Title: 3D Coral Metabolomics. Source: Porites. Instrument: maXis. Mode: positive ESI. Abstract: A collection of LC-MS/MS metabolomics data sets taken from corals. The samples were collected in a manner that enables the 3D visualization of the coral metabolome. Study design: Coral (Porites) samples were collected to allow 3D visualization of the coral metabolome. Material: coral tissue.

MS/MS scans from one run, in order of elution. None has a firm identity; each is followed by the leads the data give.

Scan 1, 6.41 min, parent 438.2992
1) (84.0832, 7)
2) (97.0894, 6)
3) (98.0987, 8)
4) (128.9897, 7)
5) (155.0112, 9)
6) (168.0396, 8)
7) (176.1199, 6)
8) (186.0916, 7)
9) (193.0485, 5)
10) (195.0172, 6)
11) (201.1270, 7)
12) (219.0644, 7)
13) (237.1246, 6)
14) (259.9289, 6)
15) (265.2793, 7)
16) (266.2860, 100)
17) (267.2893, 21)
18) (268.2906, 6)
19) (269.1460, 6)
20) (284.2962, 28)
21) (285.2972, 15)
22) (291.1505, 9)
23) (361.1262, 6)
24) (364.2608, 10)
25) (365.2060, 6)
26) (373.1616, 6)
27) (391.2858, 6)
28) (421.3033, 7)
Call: Tentatively the lipid LPE O-16:1 (C21H44NO6P, [M+H]+).
Fragment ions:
- 365.2060: C17H34O6P+ (C4H11N lost)
- 364.2608: C18H39NO4P+ (C3H6O2 lost)
- 284.2962: C18H38NO+ (C3H7O5P lost)
- 266.2860: C18H36N+ (C3H9O6P lost)
- 237.1246: C10H22O4P+
- 201.1270: C14H17O+
- 186.0916: C12H12NO+
- 155.0112: C3H8O5P+

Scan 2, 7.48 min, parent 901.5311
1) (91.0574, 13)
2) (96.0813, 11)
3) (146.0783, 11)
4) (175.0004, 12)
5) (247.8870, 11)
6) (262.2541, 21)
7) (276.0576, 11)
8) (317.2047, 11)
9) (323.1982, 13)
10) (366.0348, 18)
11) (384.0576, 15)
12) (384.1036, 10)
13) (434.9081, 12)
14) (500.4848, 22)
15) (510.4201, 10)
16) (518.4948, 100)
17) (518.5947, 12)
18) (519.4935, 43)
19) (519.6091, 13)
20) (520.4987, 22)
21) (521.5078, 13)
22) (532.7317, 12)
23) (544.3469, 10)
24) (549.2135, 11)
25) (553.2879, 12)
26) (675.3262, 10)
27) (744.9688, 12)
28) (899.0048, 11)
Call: By mass alone: 96.0813 C6H10N+. No confident formula. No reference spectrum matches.

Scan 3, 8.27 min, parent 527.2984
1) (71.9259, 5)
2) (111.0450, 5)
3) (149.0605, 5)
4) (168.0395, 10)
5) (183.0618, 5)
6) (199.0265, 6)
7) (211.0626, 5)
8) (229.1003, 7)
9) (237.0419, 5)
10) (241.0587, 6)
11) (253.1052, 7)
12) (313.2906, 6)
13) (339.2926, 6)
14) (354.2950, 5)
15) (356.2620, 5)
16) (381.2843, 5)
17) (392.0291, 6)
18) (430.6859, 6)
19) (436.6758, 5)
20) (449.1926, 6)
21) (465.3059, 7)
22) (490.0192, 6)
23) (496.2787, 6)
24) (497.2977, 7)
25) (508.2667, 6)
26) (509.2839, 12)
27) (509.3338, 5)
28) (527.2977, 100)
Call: Best ion formula, uncertain: C29H44NaO7+.

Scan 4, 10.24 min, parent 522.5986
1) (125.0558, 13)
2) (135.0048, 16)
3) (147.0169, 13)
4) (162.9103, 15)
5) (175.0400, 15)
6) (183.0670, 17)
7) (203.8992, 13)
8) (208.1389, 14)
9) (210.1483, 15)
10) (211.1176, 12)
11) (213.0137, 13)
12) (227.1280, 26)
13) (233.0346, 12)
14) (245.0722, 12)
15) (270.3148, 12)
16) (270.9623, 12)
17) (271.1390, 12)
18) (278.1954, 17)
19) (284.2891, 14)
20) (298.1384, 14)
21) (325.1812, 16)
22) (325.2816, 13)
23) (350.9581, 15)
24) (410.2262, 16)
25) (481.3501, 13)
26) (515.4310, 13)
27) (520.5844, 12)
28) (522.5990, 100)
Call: Best ion formula, uncertain: C36H76N+. This scan alone may not settle the call. Much of the strong signal is not assigned to this ion.

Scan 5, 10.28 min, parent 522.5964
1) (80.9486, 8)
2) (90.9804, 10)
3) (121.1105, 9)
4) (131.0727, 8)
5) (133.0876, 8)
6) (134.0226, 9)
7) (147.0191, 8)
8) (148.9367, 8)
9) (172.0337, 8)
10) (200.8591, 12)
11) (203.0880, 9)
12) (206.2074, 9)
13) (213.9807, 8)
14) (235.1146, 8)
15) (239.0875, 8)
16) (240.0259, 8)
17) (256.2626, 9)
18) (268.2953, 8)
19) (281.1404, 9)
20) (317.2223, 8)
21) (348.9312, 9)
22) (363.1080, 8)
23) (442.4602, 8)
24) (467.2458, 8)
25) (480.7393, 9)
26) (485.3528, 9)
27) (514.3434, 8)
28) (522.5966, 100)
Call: Best ion formula, uncertain: C36H76N+.

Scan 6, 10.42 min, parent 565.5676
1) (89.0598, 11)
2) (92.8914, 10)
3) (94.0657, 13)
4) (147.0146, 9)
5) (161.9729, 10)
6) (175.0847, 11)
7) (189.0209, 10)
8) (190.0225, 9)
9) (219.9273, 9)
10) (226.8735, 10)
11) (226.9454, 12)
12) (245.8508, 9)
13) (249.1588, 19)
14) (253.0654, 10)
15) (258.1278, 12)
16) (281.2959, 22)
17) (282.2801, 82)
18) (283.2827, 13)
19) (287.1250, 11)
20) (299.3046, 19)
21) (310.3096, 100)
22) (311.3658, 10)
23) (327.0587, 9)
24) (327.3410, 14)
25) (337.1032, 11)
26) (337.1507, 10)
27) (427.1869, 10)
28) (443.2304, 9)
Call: Best ion formula, uncertain: C36H73N2O2+.
Chance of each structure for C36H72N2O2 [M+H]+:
- 0.37 N-[2-(hexadecanoylamino)ethyl]octadecanamide, CCCCCCCCCCCCCCCCCC(=O)NCCNC(=O)CCCCCCCCCCCCCCC
- 0.03 N-[4-(hexadecanoylamino)butyl]hexadecanamide, CCCCCCCCCCCCCCCC(=O)NCCCCNC(=O)CCCCCCCCCCCCCCC
- 0.60 none of these
Fragment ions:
- 311.3658: C22H47+
- 310.3096: C20H40NO+
- 299.3046: C18H39N2O+
- 282.2801: C18H36NO+
- 281.2959: C18H37N2+
- 94.0657: C6H8N+

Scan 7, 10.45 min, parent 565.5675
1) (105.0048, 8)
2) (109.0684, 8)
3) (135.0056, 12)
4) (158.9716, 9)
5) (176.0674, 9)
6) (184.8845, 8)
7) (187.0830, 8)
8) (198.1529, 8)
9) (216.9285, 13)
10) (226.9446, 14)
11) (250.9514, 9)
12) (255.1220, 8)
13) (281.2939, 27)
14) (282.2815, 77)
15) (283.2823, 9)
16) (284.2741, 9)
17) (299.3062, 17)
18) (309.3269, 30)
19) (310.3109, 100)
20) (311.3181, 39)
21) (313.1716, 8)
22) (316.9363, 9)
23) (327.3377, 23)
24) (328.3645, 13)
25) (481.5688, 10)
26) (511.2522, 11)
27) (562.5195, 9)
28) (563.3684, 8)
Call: Best ion formula, uncertain: C36H73N2O2+.
Chance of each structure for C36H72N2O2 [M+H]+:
- 0.20 N-[2-(hexadecanoylamino)ethyl]octadecanamide, CCCCCCCCCCCCCCCCCC(=O)NCCNC(=O)CCCCCCCCCCCCCCC
- 0.10 N-[4-(hexadecanoylamino)butyl]hexadecanamide, CCCCCCCCCCCCCCCC(=O)NCCCCNC(=O)CCCCCCCCCCCCCCC
- 0.70 none of these
Fragment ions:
- 327.3377: C20H43N2O+
- 310.3109: C20H40NO+
- 309.3269: C20H41N2+
- 299.3062: C18H39N2O+
- 282.2815: C18H36NO+
- 281.2939: C18H37N2+

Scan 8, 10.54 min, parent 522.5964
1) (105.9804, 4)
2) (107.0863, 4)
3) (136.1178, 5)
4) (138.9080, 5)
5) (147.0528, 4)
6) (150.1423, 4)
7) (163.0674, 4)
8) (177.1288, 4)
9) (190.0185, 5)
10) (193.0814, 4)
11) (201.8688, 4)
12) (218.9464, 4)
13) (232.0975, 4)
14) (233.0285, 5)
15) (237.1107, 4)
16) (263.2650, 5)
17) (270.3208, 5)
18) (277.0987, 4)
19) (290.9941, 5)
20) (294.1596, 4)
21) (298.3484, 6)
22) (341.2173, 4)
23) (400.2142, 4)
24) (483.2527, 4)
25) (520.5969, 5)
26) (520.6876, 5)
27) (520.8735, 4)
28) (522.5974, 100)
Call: Best ion formula, uncertain: C36H76N+.

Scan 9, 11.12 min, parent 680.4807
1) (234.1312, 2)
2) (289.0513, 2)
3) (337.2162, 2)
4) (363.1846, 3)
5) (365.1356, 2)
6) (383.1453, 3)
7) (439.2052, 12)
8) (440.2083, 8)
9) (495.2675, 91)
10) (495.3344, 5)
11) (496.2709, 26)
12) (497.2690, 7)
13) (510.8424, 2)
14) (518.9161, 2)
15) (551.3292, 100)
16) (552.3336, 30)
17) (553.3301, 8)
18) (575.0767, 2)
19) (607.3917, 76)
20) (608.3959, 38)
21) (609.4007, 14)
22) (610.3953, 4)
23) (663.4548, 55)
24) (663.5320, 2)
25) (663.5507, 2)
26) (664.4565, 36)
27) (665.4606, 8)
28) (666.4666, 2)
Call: Likely Tris(2,4-di-tert-butylphenyl)phosphate, CC(C)(C)c1ccc(OP(=O)(Oc2ccc(C(C)(C)C)cc2C(C)(C)C)Oc2ccc(C(C)(C)C)cc2C(C)(C)C)c(C(C)(C)C)c1 (C42H63O4P, [M+NH4]+).
Chance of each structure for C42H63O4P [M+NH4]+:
- 0.83 Tris(2,4-di-tert-butylphenyl)phosphate, CC(C)(C)c1ccc(OP(=O)(Oc2ccc(C(C)(C)C)cc2C(C)(C)C)Oc2ccc(C(C)(C)C)cc2C(C)(C)C)c(C(C)(C)C)c1
- 0.17 none of these
Fragment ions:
- 663.4548: C42H64O4P+ (NH3 lost)
- 607.3917: C38H56O4P+ (C4H11N lost)
- 551.3292: C34H48O4P+ (C8H19N lost)
- 495.2675: C30H40O4P+ (C12H27N lost)
- 439.2052: C26H32O4P+
